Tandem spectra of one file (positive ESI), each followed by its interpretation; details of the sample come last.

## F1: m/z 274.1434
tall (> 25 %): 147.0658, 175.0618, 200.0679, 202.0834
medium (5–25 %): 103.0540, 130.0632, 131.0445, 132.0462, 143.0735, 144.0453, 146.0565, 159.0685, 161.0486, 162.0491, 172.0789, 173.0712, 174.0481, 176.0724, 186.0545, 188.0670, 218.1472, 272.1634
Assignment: C16H20NO3+; most likely C16H19NO3 as [M+H]+. No structure assigned. Much of the strong signal is not assigned to this ion. RT = 501 s

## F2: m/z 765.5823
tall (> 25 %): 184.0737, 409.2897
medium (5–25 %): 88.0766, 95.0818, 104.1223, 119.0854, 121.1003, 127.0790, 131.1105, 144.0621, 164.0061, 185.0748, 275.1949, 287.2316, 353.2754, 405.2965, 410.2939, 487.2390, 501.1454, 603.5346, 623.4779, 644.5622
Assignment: Small ions: 119.0854 C9H11+, 88.0766 C4H10NO+. Formula: undetermined. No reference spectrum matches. RT = 517 s

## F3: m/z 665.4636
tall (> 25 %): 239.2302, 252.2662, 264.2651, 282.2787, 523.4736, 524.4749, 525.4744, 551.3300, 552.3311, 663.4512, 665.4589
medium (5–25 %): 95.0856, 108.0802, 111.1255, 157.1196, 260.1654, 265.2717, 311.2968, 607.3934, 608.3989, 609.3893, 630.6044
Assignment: Tentative composition C36H66NaO9+. The call may need more than this one scan. Much of the strong signal is not assigned to this ion. RT = 609 s

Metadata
Study organism: Homo sapiens
Acquired on: maXis
Preparation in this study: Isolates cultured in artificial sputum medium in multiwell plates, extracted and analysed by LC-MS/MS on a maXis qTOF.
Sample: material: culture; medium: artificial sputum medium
Project: CF Strains ASM Media
Accession: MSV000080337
